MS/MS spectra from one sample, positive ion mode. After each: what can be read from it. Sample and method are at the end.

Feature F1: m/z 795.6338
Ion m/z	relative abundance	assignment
146.9818	14.8	C2H5NaO4P+
612.5690	100.0
613.5742	7.2
736.5609	38.0	C41H80NNaO6P+ loss of C3H9N
Assignment: C44H89N2NaO6P+; most likely C44H89N2O6P as [M+Na]+. No structure assigned. Class: Sphingolipids. Confidence 0.78. Retention 22.7 min.

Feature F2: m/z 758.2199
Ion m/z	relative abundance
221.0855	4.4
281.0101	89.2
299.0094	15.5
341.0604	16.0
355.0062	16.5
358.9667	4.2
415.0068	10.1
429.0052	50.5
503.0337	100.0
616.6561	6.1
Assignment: Likely siloxane background ion. This scan alone may not settle the call. Confidence 0.93. Retention 22.7 min.

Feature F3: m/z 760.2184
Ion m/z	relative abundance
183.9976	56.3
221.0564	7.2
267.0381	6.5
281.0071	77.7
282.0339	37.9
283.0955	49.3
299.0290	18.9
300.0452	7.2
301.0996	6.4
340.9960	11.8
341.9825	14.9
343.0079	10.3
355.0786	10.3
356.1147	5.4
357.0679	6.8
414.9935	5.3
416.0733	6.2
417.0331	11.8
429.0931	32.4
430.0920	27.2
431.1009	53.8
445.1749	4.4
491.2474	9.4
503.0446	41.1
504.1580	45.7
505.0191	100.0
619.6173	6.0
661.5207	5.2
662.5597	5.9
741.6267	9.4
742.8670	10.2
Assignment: Likely siloxane background ion. This scan alone may not settle the call. Confidence 0.93. Retention 22.7 min.

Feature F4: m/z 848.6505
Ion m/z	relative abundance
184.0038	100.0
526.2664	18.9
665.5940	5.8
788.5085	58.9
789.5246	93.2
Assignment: Ion formula C50H91NO7P+; adduct and structure open. This scan alone may not settle the call. Some main peaks are unassigned, so the spectrum may be mixed. Retention 22.7 min.

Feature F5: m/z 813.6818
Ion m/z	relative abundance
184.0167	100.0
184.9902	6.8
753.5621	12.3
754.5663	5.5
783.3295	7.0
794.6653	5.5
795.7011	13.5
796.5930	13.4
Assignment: Ion formula C47H94N2O6P+; adduct and structure open. This scan alone may not settle the call. Retention 22.8 min.

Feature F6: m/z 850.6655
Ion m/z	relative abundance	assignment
184.0009	100.0	C3H7NO6P+
Assignment: A weak lead: PC 42:3, C50H94NO8P, [M+H-H2O]+. This scan alone may not settle the call. Confidence 0.67. Retention 22.8 min.

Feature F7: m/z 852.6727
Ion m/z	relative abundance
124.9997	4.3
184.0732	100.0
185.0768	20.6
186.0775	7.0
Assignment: Likely the lipid PC O-42:5 (C50H92NO7P, [M+H]+). The selected precursor is its M+2 isotope peak. Confidence 0.75. Retention 22.9 min.

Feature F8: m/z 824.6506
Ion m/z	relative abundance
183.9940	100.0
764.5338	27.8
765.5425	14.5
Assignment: Best ion formula, uncertain: C48H91NO7P+. Confidence 0.74. Retention 22.9 min.

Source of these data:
Species: Homo sapiens
MS platform: LTQ Velos ETD
Method: LC-MS/MS lipidomics positive mode
Clinical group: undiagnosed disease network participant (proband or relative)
Material: blood plasma
Dataset: Undiagnosed Disease Network Study Results, Plasma lipidomics and metabolomics
MassIVE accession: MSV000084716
